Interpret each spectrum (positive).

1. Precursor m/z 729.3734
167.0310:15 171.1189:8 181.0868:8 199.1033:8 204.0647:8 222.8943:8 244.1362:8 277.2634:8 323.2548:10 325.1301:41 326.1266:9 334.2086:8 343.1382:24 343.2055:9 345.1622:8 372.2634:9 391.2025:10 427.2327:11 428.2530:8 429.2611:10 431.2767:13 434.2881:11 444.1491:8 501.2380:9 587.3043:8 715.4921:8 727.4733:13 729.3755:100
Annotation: Formula: undetermined. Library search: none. Elutes at 626 s.

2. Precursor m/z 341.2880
95.0867:21[C7H11+] 105.0713:16[C8H9+] 107.0861:30[C8H11+] 109.1023:30[C8H13+] 131.0860:27[C10H11+] 133.1017:41[C10H13+] 135.1150:23 143.0903:24 145.1029:73[C11H13+ (C13H24O lost)] 147.1188:26[C11H15+ (C13H22O lost)] 149.1333:38[C11H17+ (C13H20O lost)] 157.0996:25 159.1185:49[C12H15+ (C12H22O lost)] 161.1343:49[C12H17+ (C12H20O lost)] 171.1201:17 173.1350:23[C13H17+ (C11H20O lost)] 175.1487:25[C13H19+ (C11H18O lost)] 187.1489:27[C14H19+ (C10H18O lost)] 199.1506:17[C15H19+ (C9H18O lost)] 201.1647:31[C15H21+ (C9H16O lost)] 213.1677:52 215.1790:21[C16H23+ (C8H14O lost)] 227.1797:47[C17H23+ (C7H14O lost)] 229.1977:29[C17H25+ (C7H12O lost)] 241.1987:27[C18H25+ (C6H12O lost)] 301.1438:31 323.2764:100[C24H35+ (H2O lost)] 324.2812:25
Annotation: The ion is C24H37O+. This scan alone may not settle the call. Elutes at 595 s.

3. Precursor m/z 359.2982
95.0867:21[C7H11+] 107.0862:47[C8H11+] 109.1023:44[C8H13+] 119.0859:14[C9H11+] 121.1021:75[C9H13+] 123.1183:15[C9H15+] 133.1027:32[C10H13+] 135.1183:100[C10H15+] 145.1021:13[C11H13+] 147.1178:27[C11H15+] 149.1341:89[C11H17+] 151.1126:17[C10H15O+] 153.0934:13[C9H13O2+] 159.1183:16[C12H15+] 161.1337:24[C12H17+ (C12H22O2 lost)] 163.1497:33[C12H19+ (C12H20O2 lost)] 175.1491:19[C13H19+ (C11H20O2 lost)] 177.1280:17[C12H17O+ (C12H22O lost)] 177.1656:20[C13H21+ (C11H18O2 lost)] 187.1497:16[C14H19+ (C10H20O2 lost)] 189.1651:26[C14H21+ (C10H18O2 lost)] 195.1391:31[C12H19O2+ (C12H20 lost)] 203.1806:16[C15H23+ (C9H16O2 lost)] 209.1555:14[C13H21O2+ (C11H18 lost)] 249.1873:26[C16H25O2+ (C8H14 lost)] 263.2047:21[C17H27O2+ (C7H12 lost)] 323.2751:23[C24H35+ (2 H2O lost)] 359.2969:40[C24H39O2+ precursor]
Annotation: Tentatively Lithocholic acid, CC(CCC(=O)O)C1CCC2C3CCC4CC(O)CCC4(C)C3CCC12C (C24H40O3, [M+H-H2O]+). Elutes at 582 s.
Candidates for C24H40O3 [M+H-H2O]+, with the chance of each: Lithocholic acid, CC(CCC(=O)O)C1CCC2C3CCC4CC(O)CCC4(C)C3CCC12C 0.59 | CC(CCC(=O)O)C1CCC2C3CCC4CCCC(O)C4(C)C3CCC12C 0.04 | 7alpha-Hydroxy-5beta-cholan-24-oic Acid, CC(CCC(=O)O)C1CCC2C3C(O)CC4CCCCC4(C)C3CCC12C 0.03 | something else 0.34

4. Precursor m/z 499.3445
99.0807:1[C6H11O+] 109.1063:1 133.1109:1 140.0735:1 151.0790:1 155.0095:1 175.1153:1 187.0774:2[C12H11O2+] 197.1911:1[C13H25O+] 205.0846:2[C10H14NaO3+] 221.0820:1 221.1500:1[C12H22NaO2+] 234.1955:1 249.1875:1[C16H25O2+] 329.2130:1 335.2571:3 336.2571:3 337.2014:1 348.9879:1 413.2381:1 427.3250:1 480.3601:1 481.3337:22[C29H46NaO4+ (H2O lost)] 482.3385:7 483.3372:1 485.3607:1 497.3637:2 499.3446:100[C29H48NaO5+ precursor]
Annotation: Likely formula C29H48O5 ([M+Na]+, ion C29H48NaO5+). This scan alone may not settle the call. Elutes at 614 s.
Candidates for C29H48O5 [M+Na]+, with the chance of each: CC1=C(C)C(=O)C(CCC(C)(O)CCCC(C)CCCC(C)CCCC(C)C(=O)O)=C(C)C1=O 0.15 | Cc1c(C)c2c(c(C)c1O)CCC(C)(CCCC(C)CCCC(C)(O)CCCC(C)C(=O)O)O2 (in silico) 0.10 | something else 0.75

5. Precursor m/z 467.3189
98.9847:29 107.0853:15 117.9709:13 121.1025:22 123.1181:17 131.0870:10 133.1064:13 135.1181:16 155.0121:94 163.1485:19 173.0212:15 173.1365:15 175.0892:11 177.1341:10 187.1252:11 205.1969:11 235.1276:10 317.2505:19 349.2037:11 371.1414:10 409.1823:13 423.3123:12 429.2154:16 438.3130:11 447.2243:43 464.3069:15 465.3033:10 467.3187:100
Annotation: Low-mass fragments fit 135.1181 C10H15+, 123.1181 C9H15+, 121.1025 C9H13+. Formula: undetermined. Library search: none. Elutes at 610 s.

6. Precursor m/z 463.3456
95.0873:12[C7H11+] 105.0700:12[C8H9+] 107.0868:16[C8H11+] 119.0865:17[C9H11+] 123.1171:12[C9H15+] 133.1040:11 145.1030:19[C11H13+] 149.0973:100[C10H13O+] 150.1024:13 151.0786:11 151.1095:11 153.0909:15[C9H13O2+] 159.1189:13[C12H15+] 163.1140:12[C11H15O+] 163.1523:15 175.1132:16[C12H15O+] 187.1509:17[C14H19+] 189.1288:46[C13H17O+] 191.1072:13[C12H15O2+] 193.1588:11[C13H21O+] 203.1472:12 205.1225:13[C13H17O2+] 207.1830:12 209.1331:13[C16H17+] 245.1903:11[C17H25O+] 311.1943:14 461.3358:15 463.3477:13[C28H47O5+ precursor]
Annotation: Ion formula probably C28H47O5+. Elutes at 562 s.
Candidates for C28H46O5 [M+H]+, with the chance of each: Hippuristanol, CC1CC2(OC3CC4C5CCC6CC(O)CCC6(C)C5C(O)CC4(C)C3C2(C)O)OC1(C)C 0.15 | something else 0.85

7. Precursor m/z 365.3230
129.0704:15[C10H9+] 141.0710:21[C11H9+] 143.0864:37[C11H11+] 145.1016:28[C11H13+] 155.0869:47[C12H11+] 157.0986:15 169.1042:38[C13H13+ (C14H28 lost)] 170.1090:56 171.1184:60[C13H15+ (C14H26 lost)] 183.1199:24[C14H15+ (C13H26 lost)] 184.1268:28 196.1269:31 197.1331:22[C15H17+ (C12H24 lost)] 199.1623:17 210.1417:28 211.1497:100[C16H19+ (C11H22 lost)] 212.1564:21 223.1517:16[C17H19+ (C10H22 lost)] 237.1667:32[C18H21+ (C9H20 lost)] 252.1884:49 253.1933:22 283.2445:66[C21H31+ (C6H10 lost)] 284.2452:31 295.2455:20[C22H31+ (C5H10 lost)] 297.2622:22[C22H33+ (C5H8 lost)] 309.2599:55[C23H33+ (C4H8 lost)] 310.2655:16 365.3226:44[C27H41+ precursor]
Annotation: Ion formula probably C27H41+. Elutes at 560 s.
Candidates, with the chance of each: Cc1cc2c(c3c1C(C(C)CCCC(C)C)CC3)CCC1CC(O)CCC21C as [M+H-H2O]+ 0.09 | Cc1c2c(cc3c1CCC1(C)C3CCC1C(C)CCCC(C)C)C=CCC2 as [M+H]+ 0.05 | something else 0.86

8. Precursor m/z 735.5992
107.0902:11 109.0994:14 123.1167:9[C9H15+] 137.1312:11 149.1344:14[C11H17+] 151.1133:14[C10H15O+] 163.1501:30[C12H19+] 169.1280:10 177.1650:16[C13H21+] 191.1790:11[C14H23+] 195.1392:12[C12H19O2+] 203.1790:9[C15H23+] 204.1842:9 209.1552:16[C13H21O2+] 209.1793:9 223.1717:19[C14H23O2+] 224.1836:10 249.1862:21[C16H25O2+] 263.2061:17 301.1434:18[C18H21O4+] 323.2756:31[C24H35+] 324.2775:11 325.2178:9[C22H29O2+] 341.2839:27[C24H37O+] 342.2951:16 357.2823:10[C24H37O2+] 359.2978:100[C24H39O2+] 360.3009:45
Annotation: [M+H]+ of C48H78O5; a weak lead is CC(CCC(=O)OC1CCC2(C)C(CCC3C2CCC2(C)C(C(C)CCC(=O)O)CCC32)C1)C1CCC2C3CCC4CC(O)CCC4(C)C3CCC12C or something close to it. Elutes at 596 s.
Candidates for C48H78O5 [M+H]+, with the chance of each: CC(CCC(=O)OC1CCC2(C)C(CCC3C2CCC2(C)C(C(C)CCC(=O)O)CCC32)C1)C1CCC2C3CCC4CC(O)CCC4(C)C3CCC12C 0.25 | CC(CCC(=O)OC(=O)CCC(C)C1CCC2C3CCC4CC(O)CCC4(C)C3CCC12C)C1CCC2C3CCC4CC(O)CCC4(C)C3CCC12C 0.04 | something else 0.71

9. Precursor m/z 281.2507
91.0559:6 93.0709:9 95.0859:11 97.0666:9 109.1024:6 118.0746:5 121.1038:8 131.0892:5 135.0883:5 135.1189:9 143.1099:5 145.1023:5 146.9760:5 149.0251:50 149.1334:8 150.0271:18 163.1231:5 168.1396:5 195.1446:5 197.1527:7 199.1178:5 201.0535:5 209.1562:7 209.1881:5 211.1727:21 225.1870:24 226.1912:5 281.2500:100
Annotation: Neutral losses: C4H8 to 225.1870. Low-mass fragments fit 135.1189 C10H15+, 121.1038 C9H13+, 109.1024 C8H13+. Formula: undetermined. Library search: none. Elutes at 611 s.

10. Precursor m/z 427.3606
95.0888:9 105.0724:12[C8H9+] 107.0874:13[C8H11+] 109.1028:12[C8H13+] 111.0809:16[C7H11O+] 119.0882:11[C9H11+] 121.1024:22[C9H13+] 133.1019:12[C10H13+] 135.1182:16[C10H15+] 145.1011:12[C11H13+] 147.1184:12[C11H15+] 149.1347:13[C11H17+] 159.1178:9[C12H15+] 165.0926:100[C10H13O2+] 166.0953:20 173.1358:12 175.1490:10[C13H19+] 177.1661:21[C13H21+] 189.1673:11 191.1062:9[C12H15O2+] 201.1644:19[C15H21+] 205.1258:12[C13H17O2+] 215.1803:10[C16H23+] 219.1763:10[C15H23O+] 233.1948:11 321.2171:10 339.2220:27 409.3503:10[C29H45O+ (H2O lost)]
Annotation: Ion formula probably C29H47O2+. Elutes at 623 s.

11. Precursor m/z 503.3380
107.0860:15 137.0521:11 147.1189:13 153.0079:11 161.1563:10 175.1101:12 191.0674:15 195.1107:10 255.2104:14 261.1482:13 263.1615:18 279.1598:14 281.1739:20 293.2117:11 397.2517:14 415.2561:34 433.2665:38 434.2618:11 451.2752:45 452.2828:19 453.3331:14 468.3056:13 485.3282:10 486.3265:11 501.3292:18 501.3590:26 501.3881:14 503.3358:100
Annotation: Neutral losses: H2O to 485.3282. Low-mass fragments fit 161.1563 C9H21O2+. Tentative formulas, best first: C25H47N2O8+ (73% of fragment height). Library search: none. Elutes at 600 s.

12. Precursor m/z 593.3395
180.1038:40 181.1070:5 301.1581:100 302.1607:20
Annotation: The ion is C33H45N4O6+. Class: Tetrapyrroles and derivatives. This scan alone may not settle the call. Elutes at 579 s.

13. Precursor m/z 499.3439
109.1020:3[C8H13+] 137.1017:4 145.1059:4 153.0618:2 155.0108:10 163.1175:2 165.0981:4 180.0994:3 205.1574:4[C12H22NaO+] 226.1825:4 244.1019:3 261.1485:3 276.1621:2 283.3232:2 335.2574:9 338.3785:2 358.2722:3 360.3936:3 401.3139:2 402.4155:2 415.3231:2 461.3622:3 481.3318:40[C29H46NaO4+ (H2O lost)] 482.3352:11 483.3385:3 497.3628:10 497.4710:2 499.3441:100[C29H48NaO5+ precursor]
Annotation: Likely formula C29H48O5 ([M+Na]+, ion C29H48NaO5+). Class: Prenol lipids. This scan alone may not settle the call. Elutes at 617 s.
Candidates for C29H48O5 [M+Na]+, with the chance of each: CC1=C(C)C(=O)C(CCC(C)(O)CCCC(C)CCCC(C)CCCC(C)C(=O)O)=C(C)C1=O 0.17 | Cc1c(C)c2c(c(C)c1O)CCC(C)(CCCC(C)CCCC(C)(O)CCCC(C)C(=O)O)O2 (in silico) 0.12 | something else 0.71

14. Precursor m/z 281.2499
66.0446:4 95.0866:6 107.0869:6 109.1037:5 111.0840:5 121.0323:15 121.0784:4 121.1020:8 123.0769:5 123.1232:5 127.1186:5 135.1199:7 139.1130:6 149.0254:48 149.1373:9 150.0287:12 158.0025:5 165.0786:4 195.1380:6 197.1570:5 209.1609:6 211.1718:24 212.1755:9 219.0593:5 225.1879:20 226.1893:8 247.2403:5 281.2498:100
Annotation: Ion formula probably C18H33O2+. Elutes at 610 s.

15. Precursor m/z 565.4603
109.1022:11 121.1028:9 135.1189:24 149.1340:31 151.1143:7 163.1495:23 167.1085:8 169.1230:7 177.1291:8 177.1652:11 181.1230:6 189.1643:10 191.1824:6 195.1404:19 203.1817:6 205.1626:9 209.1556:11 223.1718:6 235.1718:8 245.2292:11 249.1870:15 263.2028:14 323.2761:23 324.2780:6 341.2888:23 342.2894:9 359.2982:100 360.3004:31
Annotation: Low-mass fragments fit 151.1143 C10H15O+, 149.1340 C11H17+, 135.1189 C10H15+, 121.1028 C9H13+. Tentative formulas, best first: C38H61O3+ (93% of fragment height). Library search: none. Elutes at 594 s.

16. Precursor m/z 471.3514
98.9853:9 107.0864:4[C8H11+] 121.1020:5[C9H13+] 133.1019:4[C10H13+] 135.0816:4[C9H11O+] 135.1180:11[C10H15+] 147.1177:4[C11H15+] 149.0973:10[C10H13O+] 149.1328:4[C11H17+] 155.0115:23 173.1336:5[C13H17+] 175.1498:10[C13H19+] 177.1653:5[C13H21+] 189.1651:11[C14H21+] 190.1683:4 215.1472:4 217.1592:8[C15H21O+] 235.1718:18[C15H23O2+] 236.1766:4 263.1654:7[C16H23O3+] 271.2049:8[C19H27O+] 317.2126:16[C20H29O3+ (C10H18O lost)] 318.2181:5 407.3334:5[C29H43O+ (CH2O2 + H2O lost)] 425.3448:7[C29H45O2+ (CH2O2 lost)] 435.3238:4[C30H43O2+ (2 H2O lost)] 453.3392:4[C30H45O3+ (H2O lost)] 471.3519:100[C30H47O4+ precursor]
Annotation: Tentatively enoxolone, CC1(C(=O)O)CCC2(C)CCC3(C)C(=CC(=O)C4C5(C)CCC(O)C(C)(C)C5CCC43C)C2C1 (C30H46O4, [M+H]+). Class: Prenol lipids. Elutes at 585 s.
Candidates for C30H46O4 [M+H]+, with the chance of each: enoxolone, CC1(C(=O)O)CCC2(C)CCC3(C)C(=CC(=O)C4C5(C)CCC(O)C(C)(C)C5CCC43C)C2C1 0.63 | Obtusilin, CC1CCC2(C(=O)O)CCC3(C)C(=CC(=O)C4C5(C)CCC(O)C(C)(C)C5CCC43C)C2C1C 0.07 | CC1(OC=O)CCC2(C)CCC3(C)C(=CC(=O)C4C5(C)CCC(O)C(C)(C)C5CCC43C)C2C1 0.05 | CC1(C)CCC2(C(=O)O)CCC3(C)C(=CC(=O)C4C5(C)CCC(O)C(C)(C)C5CCC43C)C2C1 0.05 | something else 0.20

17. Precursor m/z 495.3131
98.9852:37[H4O4P+] 124.0406:44 155.0120:100 156.0145:7 173.0231:16 229.0505:5 230.0506:4 357.2783:4 493.3299:4
Annotation: A weak lead: LPG O-18:2, C24H47O8P, [M+H]+. Elutes at 599 s.

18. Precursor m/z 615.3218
123.1188:8[C9H15+] 140.0695:10[C5H11NNaO2+] 148.0743:22 165.0428:7 197.1953:7 202.0855:35 203.0914:9 289.1821:9 291.1900:7 293.2059:13 295.9889:8 311.1417:13 313.1429:9 315.1711:100 316.1722:23 317.1733:7 317.2116:64 318.2162:25 320.2578:16 321.2456:37 323.1429:16 325.1571:11 327.1699:40 344.2572:8 345.2471:8 347.2588:14 613.2947:8 613.4592:7
Annotation: Likely formula C33H44N4O6 ([M+Na]+, ion C33H44N4NaO6+). This ion alone may not settle the call. Elutes at 578 s.

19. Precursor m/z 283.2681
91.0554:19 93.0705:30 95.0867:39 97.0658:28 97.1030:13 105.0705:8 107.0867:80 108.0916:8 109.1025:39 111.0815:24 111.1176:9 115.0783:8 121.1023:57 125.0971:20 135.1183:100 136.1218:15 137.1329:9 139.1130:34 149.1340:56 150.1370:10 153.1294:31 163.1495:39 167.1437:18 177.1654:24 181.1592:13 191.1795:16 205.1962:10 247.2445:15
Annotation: Neutral losses: 2 H2O to 247.2445. Tentative formulas, best first: C18H35O2+ (83% of fragment height). Top candidate: [M+H]+ of C18H34O2. If C18H35O2+: peaks explained: 247.2445 C18H31+, 205.1962 C15H25+, 181.1592 C12H21O+, 167.1437 C11H19O+, 153.1294 C10H17O+, 149.1340 C11H17+, 139.1130 C9H15O+, 137.1329 C10H17+, 135.1183 C10H15+, 125.0971 C8H13O+, 121.1023 C9H13+, 111.1176 C8H15+, 111.0815 C7H11O+, 109.1025 C8H13+, 107.0867 C8H11+, 105.0705 C8H9+, 97.1030 C7H13+, 97.0658 C6H9O+, 95.0867 C7H11+, 93.0705 C7H9+, 91.0554 C7H7+. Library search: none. Elutes at 615 s.

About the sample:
Listed for the study as a whole: Homo sapiens, Rattus norvegicus
Mass spectrometer: maXis
Preparation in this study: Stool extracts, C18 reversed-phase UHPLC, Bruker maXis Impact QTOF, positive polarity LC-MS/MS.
This injection: material: stool; method: C18 RP-UHPLC, positive mode, Bruker maXis Impact
Project: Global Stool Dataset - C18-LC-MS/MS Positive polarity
